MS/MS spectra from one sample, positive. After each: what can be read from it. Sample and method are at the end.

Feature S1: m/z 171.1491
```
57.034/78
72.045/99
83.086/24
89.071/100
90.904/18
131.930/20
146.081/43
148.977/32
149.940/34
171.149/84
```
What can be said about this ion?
Likely formula C9H18N2O ([M+H]+, ion C9H19N2O+). Observed at 93 s.
Fragment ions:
  57.034 C3H5O+
  72.045 C3H6NO+ (C6H13N lost)
  83.086 C6H11+ (C3H8N2O lost)
  89.071 C3H9N2O+ (C6H10 lost)
  171.149 C9H19N2O+ (precursor)

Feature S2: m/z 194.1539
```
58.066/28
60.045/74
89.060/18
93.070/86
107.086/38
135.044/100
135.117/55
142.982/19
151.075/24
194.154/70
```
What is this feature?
Likely formula C12H19NO ([M+H]+, ion C12H20NO+). Observed at 96 s.
Fragment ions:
  58.066 C3H8N+
  60.045 C2H6NO+
  93.070 C7H9+
  107.086 C8H11+ (C4H9NO lost)
  194.154 C12H20NO+ (precursor)

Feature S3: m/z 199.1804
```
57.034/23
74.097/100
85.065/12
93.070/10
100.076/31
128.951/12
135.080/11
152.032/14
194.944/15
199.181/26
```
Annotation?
Likely formula C11H22N2O ([M+H]+, ion C11H23N2O+). Observed at 101 s.
Structure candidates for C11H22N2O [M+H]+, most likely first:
  3-cyclohexyl-1,1-diethylurea, CCN(CC)C(=O)NC1CCCCC1 (0.45)
  none of these (0.55)
Fragment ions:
  57.034 C3H5O+
  74.097 C4H12N+
  85.065 C5H9O+
  93.070 C7H9+
  100.076 C5H10NO+ (C6H13N lost)
  199.181 C11H23N2O+ (precursor)

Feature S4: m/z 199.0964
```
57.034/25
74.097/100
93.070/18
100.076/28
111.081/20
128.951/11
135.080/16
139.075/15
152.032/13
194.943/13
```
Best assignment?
Composition C10H15O4+; not identified further. Much of the strong signal is not assigned to this ion. Observed at 96 s.

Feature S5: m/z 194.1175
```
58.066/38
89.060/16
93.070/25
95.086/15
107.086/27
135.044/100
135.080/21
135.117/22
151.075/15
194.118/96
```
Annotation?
Likely formula C11H15NO2 ([M+H]+, ion C11H16NO2+). Observed at 91 s.
Structure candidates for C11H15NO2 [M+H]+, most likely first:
  1,3-Benzodioxolylbutanamine, CCC(N)Cc1ccc2c(c1)OCO2 (0.19)
  none of these (0.81)
Fragment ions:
  58.066 C3H8N+
  93.070 C7H9+
  95.086 C7H11+ (C4H5NO2 lost)
  107.086 C8H11+ (C3H5NO2 lost)
  135.044 C8H7O2+ (C3H9N lost)
  135.080 C9H11O+ (C2H5NO lost)
  151.075 C9H11O2+ (C2H5N lost)
  194.118 C11H16NO2+ (precursor)

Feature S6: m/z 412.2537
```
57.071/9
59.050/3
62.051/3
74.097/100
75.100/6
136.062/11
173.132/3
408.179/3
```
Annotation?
By mass alone: 74.097 C4H12N+. No formula scored well. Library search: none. Observed at 95 s.

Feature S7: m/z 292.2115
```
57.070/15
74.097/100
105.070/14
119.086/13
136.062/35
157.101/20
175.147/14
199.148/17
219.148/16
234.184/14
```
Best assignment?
Ion formula probably C14H30NO5+. A better scan would help confirm this. Observed at 99 s.
Fragment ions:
  57.070 C4H9+
  74.097 C4H12N+
  105.070 C8H9+
  119.086 C9H11+
  175.147 C13H19+

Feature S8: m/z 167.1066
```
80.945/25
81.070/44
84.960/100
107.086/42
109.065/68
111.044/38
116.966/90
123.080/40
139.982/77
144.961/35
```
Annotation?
Losses from the precursor: C4H8 to 111.044, C2H4O2 to 107.086. By mass alone: 123.080 C8H11O+, 111.044 C6H7O2+, 109.065 C7H9O+, 107.086 C8H11+, 81.070 C6H9+. No formula scored well. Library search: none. Observed at 96 s.

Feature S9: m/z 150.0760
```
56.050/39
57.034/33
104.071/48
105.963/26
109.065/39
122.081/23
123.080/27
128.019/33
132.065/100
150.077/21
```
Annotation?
Likely formula C5H11NO4 ([M+H]+, ion C5H12NO4+). Much of the strong signal is not assigned to this ion. Observed at 91 s.

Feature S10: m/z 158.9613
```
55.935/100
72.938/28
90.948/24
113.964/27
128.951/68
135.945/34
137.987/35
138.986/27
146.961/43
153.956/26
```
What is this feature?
Likely inorganic or metal-containing ion. Observed at 94 s.

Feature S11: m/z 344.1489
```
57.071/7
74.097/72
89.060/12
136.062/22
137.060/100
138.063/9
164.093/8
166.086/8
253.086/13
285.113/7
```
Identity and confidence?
Ion formula probably C19H22NO5+. Observed at 99 s.
Fragment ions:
  57.071 C4H9+
  137.060 C8H9O2+
  164.093 C6H14NO4+
  166.086 C9H12NO2+
  253.086 C16H13O3+ (C3H9NO2 lost)
  285.113 C17H17O4+ (C2H5NO lost)

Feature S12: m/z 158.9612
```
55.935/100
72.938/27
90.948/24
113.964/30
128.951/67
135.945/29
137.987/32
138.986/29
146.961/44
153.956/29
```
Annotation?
Likely inorganic or metal-containing ion. Observed at 99 s.

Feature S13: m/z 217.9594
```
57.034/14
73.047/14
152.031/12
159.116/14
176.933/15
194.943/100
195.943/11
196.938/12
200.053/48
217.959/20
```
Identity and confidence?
Likely inorganic or metal-containing ion. A better scan would help confirm this. Observed at 93 s.

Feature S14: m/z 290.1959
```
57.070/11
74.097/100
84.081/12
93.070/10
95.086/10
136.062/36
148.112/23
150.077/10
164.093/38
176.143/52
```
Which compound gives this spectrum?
Ion formula probably C14H28NO5+. Observed at 93 s.
Fragment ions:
  57.070 C4H9+
  93.070 C7H9+
  95.086 C7H11+
  150.077 C5H12NO4+
  176.143 C12H18N+

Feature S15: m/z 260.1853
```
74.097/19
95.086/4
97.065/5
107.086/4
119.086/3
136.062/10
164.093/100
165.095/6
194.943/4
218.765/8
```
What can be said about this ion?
Composition C13H26NO4+; not identified further. A better scan would help confirm this. Observed at 95 s.

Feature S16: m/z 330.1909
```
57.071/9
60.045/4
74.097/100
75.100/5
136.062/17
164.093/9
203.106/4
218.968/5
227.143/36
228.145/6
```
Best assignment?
Ranked ion formulas (unconfirmed): C16H28NO6+ (42% of fragment height). If C16H28NO6+: peaks explained: 203.106 C13H15O2+, 164.093 C6H14NO4+, 57.071 C4H9+. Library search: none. Observed at 93 s.

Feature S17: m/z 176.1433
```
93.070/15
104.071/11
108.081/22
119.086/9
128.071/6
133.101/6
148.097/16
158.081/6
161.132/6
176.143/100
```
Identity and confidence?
Composition C12H18N+; not identified further. A better scan would help confirm this. Observed at 101 s.

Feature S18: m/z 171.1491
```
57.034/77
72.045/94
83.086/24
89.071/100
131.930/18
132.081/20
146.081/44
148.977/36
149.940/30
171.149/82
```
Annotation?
Likely formula C9H18N2O ([M+H]+, ion C9H19N2O+). Observed at 98 s.
Fragment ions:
  57.034 C3H5O+
  72.045 C3H6NO+ (C6H13N lost)
  83.086 C6H11+ (C3H8N2O lost)
  89.071 C3H9N2O+ (C6H10 lost)
  171.149 C9H19N2O+ (precursor)

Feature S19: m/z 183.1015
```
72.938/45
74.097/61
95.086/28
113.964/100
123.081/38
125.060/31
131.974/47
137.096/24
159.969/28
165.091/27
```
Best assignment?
Ion formula probably C10H15O3+. Much of the strong signal is not assigned to this ion. Observed at 92 s.

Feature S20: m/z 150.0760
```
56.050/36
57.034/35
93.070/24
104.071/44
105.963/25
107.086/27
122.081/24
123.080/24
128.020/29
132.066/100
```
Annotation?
Likely formula C5H11NO4 ([M+H]+, ion C5H12NO4+). Much of the strong signal is not assigned to this ion. Observed at 98 s.

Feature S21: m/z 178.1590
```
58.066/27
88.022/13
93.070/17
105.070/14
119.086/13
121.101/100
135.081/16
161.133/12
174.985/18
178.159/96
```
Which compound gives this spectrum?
Likely formula C12H19N ([M+H]+, ion C12H20N+). Observed at 97 s.
Fragment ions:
  58.066 C3H8N+
  93.070 C7H9+ (C5H11N lost)
  105.070 C8H9+ (C4H11N lost)
  119.086 C9H11+ (C3H9N lost)
  161.133 C12H17+ (NH3 lost)
  178.159 C12H20N+ (precursor)

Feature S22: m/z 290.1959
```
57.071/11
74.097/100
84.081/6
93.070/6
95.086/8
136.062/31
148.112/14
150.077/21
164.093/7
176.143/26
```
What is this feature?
Ion formula probably C14H28NO5+. Observed at 99 s.
Fragment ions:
  57.071 C4H9+
  93.070 C7H9+
  95.086 C7H11+
  176.143 C12H18N+

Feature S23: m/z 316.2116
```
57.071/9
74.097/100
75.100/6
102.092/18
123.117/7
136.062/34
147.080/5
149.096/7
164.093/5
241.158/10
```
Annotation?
Ion formula probably C16H30NO5+. Observed at 92 s.
Fragment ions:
  57.071 C4H9+
  147.080 C10H11O+
  149.096 C10H13O+
  164.093 C6H14NO4+

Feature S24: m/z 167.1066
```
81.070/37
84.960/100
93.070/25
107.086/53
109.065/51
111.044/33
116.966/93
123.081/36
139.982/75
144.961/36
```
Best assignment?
Likely formula C10H14O2 ([M+H]+, ion C10H15O2+). Observed at 101 s.
Fragment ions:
  81.070 C6H9+ (C4H6O2 lost)
  93.070 C7H9+ (C3H6O2 lost)
  107.086 C8H11+ (C2H4O2 lost)
  109.065 C7H9O+ (C3H6O lost)
  111.044 C6H7O2+ (C4H8 lost)
  123.081 C8H11O+ (C2H4O lost)

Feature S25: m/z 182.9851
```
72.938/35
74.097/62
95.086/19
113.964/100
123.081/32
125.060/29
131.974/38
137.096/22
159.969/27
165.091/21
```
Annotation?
Likely inorganic or metal-containing ion. A better scan would help confirm this. Observed at 91 s.

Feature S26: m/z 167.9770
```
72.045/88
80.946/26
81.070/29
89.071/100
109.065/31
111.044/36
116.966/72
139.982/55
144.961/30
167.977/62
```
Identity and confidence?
Losses from the precursor: CO to 139.982. No formula scored well. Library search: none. Observed at 97 s.

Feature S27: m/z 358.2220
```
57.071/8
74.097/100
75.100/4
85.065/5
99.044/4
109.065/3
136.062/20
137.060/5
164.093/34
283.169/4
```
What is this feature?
Ion formula probably C18H32NO6+. Observed at 101 s.
Fragment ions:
  57.071 C4H9+
  85.065 C5H9O+
  99.044 C5H7O2+
  137.060 C8H9O2+

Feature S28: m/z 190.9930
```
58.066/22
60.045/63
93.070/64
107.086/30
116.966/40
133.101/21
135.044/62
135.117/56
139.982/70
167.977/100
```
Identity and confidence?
Likely inorganic or metal-containing ion. A better scan would help confirm this. Observed at 97 s.

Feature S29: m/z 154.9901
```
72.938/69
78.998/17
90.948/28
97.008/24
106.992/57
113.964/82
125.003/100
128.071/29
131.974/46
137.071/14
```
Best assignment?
Reads as iron adduct ion (FeC4H7N2O+). Observed at 94 s.

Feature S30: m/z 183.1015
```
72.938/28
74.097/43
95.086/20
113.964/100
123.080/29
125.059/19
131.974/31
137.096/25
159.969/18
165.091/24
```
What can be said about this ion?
Likely formula C10H14O3 ([M+H]+, ion C10H15O3+). Much of the strong signal is not assigned to this ion. Observed at 99 s.

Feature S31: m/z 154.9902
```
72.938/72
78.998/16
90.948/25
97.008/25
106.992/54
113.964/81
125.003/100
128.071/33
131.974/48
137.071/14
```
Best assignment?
Reads as iron adduct ion (FeC4H7N2O+). Observed at 101 s.

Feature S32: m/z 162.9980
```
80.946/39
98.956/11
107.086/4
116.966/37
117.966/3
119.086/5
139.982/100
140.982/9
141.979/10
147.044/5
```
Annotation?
Likely inorganic or metal-containing ion. Observed at 100 s.

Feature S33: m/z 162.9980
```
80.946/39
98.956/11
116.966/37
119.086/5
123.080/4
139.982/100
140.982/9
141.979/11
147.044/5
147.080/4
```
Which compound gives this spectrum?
Likely inorganic or metal-containing ion. Observed at 94 s.

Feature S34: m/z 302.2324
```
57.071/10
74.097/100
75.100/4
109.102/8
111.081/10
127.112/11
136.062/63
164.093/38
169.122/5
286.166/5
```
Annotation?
Ion formula probably C16H32NO4+. Observed at 101 s.
Fragment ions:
  57.071 C4H9+
  109.102 C8H13+
  111.081 C7H11O+
  127.112 C8H15O+
  169.122 C10H17O2+

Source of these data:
Source given for the study: environmental samples
Acquired on: Q Exactive HF
Preparation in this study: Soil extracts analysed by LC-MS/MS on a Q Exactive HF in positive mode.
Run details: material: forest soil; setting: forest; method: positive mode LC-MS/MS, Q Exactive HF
Dataset: Tuebingen Forest Soil Meta-Metabolome
